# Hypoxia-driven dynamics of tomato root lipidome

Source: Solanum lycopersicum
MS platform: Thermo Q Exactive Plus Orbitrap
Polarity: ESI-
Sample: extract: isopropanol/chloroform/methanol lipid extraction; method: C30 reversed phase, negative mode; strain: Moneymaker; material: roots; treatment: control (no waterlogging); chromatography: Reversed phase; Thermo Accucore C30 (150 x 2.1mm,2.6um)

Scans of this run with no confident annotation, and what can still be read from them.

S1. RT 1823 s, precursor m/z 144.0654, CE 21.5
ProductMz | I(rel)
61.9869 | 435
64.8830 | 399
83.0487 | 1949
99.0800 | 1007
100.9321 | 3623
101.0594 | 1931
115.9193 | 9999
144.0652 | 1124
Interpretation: Reads as inorganic or metal-containing ion.

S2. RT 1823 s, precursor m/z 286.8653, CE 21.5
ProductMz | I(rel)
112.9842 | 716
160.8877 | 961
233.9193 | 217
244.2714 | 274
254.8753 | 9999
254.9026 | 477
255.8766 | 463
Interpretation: Reads as inorganic or metal-containing ion. This scan alone may not settle the call.

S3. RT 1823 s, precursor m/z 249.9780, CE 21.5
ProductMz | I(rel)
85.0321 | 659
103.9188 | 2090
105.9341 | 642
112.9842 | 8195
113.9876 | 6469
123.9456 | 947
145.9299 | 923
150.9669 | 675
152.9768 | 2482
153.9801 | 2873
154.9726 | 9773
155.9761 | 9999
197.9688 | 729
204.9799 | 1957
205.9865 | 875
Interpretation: Reads as inorganic or metal-containing ion. The spectrum may be mixed.

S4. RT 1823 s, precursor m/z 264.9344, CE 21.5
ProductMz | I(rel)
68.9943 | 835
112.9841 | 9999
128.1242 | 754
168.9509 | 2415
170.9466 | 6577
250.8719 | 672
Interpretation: Reads as inorganic or metal-containing ion.

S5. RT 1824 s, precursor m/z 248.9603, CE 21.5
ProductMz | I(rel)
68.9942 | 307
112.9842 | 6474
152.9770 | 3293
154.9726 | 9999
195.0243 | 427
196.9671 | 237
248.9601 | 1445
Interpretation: Reads as inorganic or metal-containing ion.

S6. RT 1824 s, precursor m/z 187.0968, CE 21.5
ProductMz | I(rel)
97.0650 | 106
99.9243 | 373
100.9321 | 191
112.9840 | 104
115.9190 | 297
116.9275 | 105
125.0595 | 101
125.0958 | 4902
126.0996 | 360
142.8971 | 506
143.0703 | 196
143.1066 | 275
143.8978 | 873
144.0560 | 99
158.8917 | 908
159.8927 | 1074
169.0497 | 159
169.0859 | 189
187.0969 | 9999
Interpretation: Reads as inorganic or metal-containing ion. This scan alone may not settle the call.

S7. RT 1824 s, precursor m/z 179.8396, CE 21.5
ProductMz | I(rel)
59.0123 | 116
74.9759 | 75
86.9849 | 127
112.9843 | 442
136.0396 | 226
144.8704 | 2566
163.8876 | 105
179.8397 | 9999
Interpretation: Reads as inorganic or metal-containing ion.

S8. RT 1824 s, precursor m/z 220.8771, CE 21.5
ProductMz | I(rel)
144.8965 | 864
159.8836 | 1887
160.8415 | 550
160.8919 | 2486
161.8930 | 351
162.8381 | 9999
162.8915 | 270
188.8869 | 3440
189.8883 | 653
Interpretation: Reads as inorganic or metal-containing ion. The spectrum may be mixed.

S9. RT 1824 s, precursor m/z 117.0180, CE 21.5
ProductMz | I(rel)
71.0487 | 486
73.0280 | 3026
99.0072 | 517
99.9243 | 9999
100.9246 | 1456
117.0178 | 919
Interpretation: Reads as inorganic or metal-containing ion. The spectrum may be mixed.

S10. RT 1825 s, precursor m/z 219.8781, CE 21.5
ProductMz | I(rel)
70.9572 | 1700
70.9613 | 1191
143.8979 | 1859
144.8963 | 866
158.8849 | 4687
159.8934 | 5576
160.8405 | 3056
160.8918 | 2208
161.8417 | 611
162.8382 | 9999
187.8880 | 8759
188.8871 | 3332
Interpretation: Reads as inorganic or metal-containing ion.

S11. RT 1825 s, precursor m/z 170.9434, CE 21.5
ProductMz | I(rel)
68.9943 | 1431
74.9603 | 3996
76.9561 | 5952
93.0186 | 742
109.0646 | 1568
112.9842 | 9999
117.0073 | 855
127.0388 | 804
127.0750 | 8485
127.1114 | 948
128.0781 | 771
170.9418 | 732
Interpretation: Reads as inorganic or metal-containing ion. The spectrum may be mixed.

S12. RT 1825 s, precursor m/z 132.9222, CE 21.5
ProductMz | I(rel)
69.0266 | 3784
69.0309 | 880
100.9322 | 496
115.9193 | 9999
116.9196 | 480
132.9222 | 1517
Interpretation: Reads as inorganic or metal-containing ion.

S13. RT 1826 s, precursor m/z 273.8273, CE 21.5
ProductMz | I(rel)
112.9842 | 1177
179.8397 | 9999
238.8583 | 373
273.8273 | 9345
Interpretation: Reads as inorganic or metal-containing ion. This scan alone may not settle the call.

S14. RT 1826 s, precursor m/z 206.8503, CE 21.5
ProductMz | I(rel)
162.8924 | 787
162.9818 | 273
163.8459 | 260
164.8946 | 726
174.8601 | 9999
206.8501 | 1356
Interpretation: Reads as inorganic or metal-containing ion. The spectrum may be mixed.

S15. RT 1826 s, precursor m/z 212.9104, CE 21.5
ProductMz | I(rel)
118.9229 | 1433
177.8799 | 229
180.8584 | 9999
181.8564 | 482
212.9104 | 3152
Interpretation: Reads as inorganic or metal-containing ion. The spectrum may be mixed.
